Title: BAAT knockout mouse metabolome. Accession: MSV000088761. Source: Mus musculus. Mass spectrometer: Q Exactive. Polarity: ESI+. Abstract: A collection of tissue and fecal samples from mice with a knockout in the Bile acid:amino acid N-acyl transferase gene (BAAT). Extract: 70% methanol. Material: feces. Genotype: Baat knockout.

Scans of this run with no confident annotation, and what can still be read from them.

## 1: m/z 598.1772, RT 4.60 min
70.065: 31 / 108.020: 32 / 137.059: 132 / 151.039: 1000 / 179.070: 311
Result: Ion formula probably C26H32NO15+. (p = 0.74).
Fragment ions: 137.059 C8H9O2+; 151.039 C8H7O3+; 179.070 C10H11O3+

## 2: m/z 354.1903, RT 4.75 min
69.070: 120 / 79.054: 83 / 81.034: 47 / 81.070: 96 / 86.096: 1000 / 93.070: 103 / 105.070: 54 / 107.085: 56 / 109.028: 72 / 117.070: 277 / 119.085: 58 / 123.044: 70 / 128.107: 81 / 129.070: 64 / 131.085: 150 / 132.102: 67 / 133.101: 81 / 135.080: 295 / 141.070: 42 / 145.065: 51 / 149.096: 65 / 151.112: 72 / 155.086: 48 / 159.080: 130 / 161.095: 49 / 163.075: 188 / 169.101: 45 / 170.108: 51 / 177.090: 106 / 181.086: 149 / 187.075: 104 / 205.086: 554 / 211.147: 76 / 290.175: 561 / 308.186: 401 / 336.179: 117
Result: [M+H]+ of C18H27NO6; a weak lead is CCC(C)C(NC(=O)CC1CCC(=O)C1CC=CCC(=O)O)C(=O)O or something close to it. (p = 0.51).
Structure candidates for C18H27NO6 [M+H]+, most likely first: CCC(C)C(NC(=O)CC1CCC(=O)C1CC=CCC(=O)O)C(=O)O (38%); none of these (62%)
Fragment ions: 69.070 C5H9+; 79.054 C6H7+; 81.034 C5H5O+; 81.070 C6H9+; 86.096 C5H12N+; 93.070 C7H9+; 105.070 C8H9+; 107.085 C8H11+; 109.028 C6H5O2+; 117.070 C9H9+; 119.085 C9H11+; 123.044 C7H7O2+; 128.107 C7H14NO+; 129.070 C10H9+; 131.085 C10H11+; 132.102 C6H14NO2+; 133.101 C10H13+; 135.080 C9H11O+; 141.070 C11H9+; 145.065 C10H9O+; 149.096 C10H13O+; 151.112 C10H15O+; 155.086 C12H11+; 159.080 C11H11O+; 163.075 C10H11O2+; 169.101 C13H13+; 177.090 C11H13O2+; 181.086 C10H13O3+; 187.075 C12H11O2+; 205.086 C12H13O3+; 211.147 C16H19+; 290.175 C17H24NO3+ (CH2O2 + H2O lost); 308.186 C17H26NO4+ (CH2O2 lost); 336.179 C18H26NO5+ (H2O lost)

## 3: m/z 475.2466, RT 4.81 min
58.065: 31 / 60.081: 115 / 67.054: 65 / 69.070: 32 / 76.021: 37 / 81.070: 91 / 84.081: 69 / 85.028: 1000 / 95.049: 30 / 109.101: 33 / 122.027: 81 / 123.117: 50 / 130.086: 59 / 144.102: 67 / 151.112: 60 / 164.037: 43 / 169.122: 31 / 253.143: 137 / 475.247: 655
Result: Ion formula probably C22H39N2O7S+. (p = 0.79).
Fragment ions: 60.081 C3H10N+; 67.054 C5H7+; 81.070 C6H9+; 84.081 C5H10N+; 85.028 C4H5O2+; 122.027 C3H8NO2S+; 123.117 C9H15+; 130.086 C6H12NO2+; 144.102 C7H14NO2+; 151.112 C10H15O+; 164.037 C5H10NO3S+; 253.143 C14H21O4+; 475.247 precursor

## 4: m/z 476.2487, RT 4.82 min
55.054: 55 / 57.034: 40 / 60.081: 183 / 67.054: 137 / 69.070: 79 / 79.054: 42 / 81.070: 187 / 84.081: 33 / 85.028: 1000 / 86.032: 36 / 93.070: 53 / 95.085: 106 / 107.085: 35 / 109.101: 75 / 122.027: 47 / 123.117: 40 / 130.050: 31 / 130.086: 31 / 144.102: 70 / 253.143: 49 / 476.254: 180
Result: Ion formula probably C22H39N2O7S+. The selected precursor is its M+1 isotope peak. (p = 0.61)

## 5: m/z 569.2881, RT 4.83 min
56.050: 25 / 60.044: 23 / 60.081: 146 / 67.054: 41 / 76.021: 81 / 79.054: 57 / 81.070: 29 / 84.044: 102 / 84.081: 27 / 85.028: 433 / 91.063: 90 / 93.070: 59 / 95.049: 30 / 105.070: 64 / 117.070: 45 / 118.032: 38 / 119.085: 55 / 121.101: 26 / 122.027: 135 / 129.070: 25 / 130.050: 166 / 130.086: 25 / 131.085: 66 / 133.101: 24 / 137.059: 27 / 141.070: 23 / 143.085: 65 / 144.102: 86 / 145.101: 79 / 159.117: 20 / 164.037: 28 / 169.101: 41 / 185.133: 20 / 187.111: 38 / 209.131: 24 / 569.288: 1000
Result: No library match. Candidate ion formulas, none certain: C28H45N2O8S+ (100% of fragment height). Low-mass fragments fit 169.101 C13H13+, 145.101 C11H13+, 144.102 C7H14NO2+, 143.085 C11H11+, 141.070 C11H9+, 133.101 C10H13+, 131.085 C10H11+, 130.086 C6H12NO2+, 130.050 C5H8NO3+, 129.070 C10H9+, 121.101 C9H13+, 119.085 C9H11+, 117.070 C9H9+, 105.070 C8H9+, 95.049 C6H7O+, 93.070 C7H9+, 85.028 C4H5O2+, 84.081 C5H10N+, 84.044 C4H6NO+, 81.070 C6H9+, 79.054 C6H7+, 67.054 C5H7+, 60.081 C3H10N+, 60.044 C2H6NO+, 56.050 C3H6N+.

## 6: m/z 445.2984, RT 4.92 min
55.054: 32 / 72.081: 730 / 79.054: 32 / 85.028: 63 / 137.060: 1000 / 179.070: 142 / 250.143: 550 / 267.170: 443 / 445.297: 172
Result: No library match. No formula scored well. Low-mass fragments fit 85.028 C4H5O2+, 72.081 C4H10N+.

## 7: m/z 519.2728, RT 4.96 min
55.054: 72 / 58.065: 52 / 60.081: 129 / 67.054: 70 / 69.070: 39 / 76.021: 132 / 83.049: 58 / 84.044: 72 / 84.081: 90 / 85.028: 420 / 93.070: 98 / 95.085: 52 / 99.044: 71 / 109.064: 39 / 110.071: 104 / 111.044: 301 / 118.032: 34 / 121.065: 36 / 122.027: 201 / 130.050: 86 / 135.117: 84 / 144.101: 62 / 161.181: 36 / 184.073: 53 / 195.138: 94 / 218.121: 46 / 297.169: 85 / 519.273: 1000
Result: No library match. Candidate ion formulas, none certain: C24H43N2O8S+ (95% of fragment height). Low-mass fragments fit 144.101 C7H14NO2+, 135.117 C10H15+, 130.050 C5H8NO3+, 121.065 C8H9O+, 111.044 C6H7O2+, 110.071 C5H8N3+, 109.064 C7H9O+, 99.044 C5H7O2+, 95.085 C7H11+, 93.070 C7H9+, 85.028 C4H5O2+, 84.081 C5H10N+, 84.044 C4H6NO+, 83.049 C5H7O+, 69.070 C5H9+, 67.054 C5H7+, 60.081 C3H10N+, 58.065 C3H8N+, 55.054 C4H7+.

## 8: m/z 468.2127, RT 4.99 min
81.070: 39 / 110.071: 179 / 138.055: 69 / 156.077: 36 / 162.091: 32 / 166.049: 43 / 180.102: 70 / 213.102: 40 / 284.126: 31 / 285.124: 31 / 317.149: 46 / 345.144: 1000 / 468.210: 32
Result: Ion formula probably C25H30N3O6+. (p = 0.58).
Structure candidates for C25H29N3O6 [M+H]+, most likely first: COc1ccc(NC(=O)NCC2OC(Cc3cc(-c4ccc(OC)cc4)on3)CCC2O)cc1 (34%); COc1ccc(-c2cc(CC3CCC(O)C(CNC(=O)Nc4ccccc4OC)O3)no2)cc1 (9%); none of these (57%)
Fragment ions: 110.071 C5H8N3+; 138.055 C7H8NO2+; 166.049 C8H8NO3+; 180.102 C10H14NO2+; 213.102 C13H13N2O+; 317.149 C17H21N2O4+; 345.144 C18H21N2O5+; 468.210 precursor
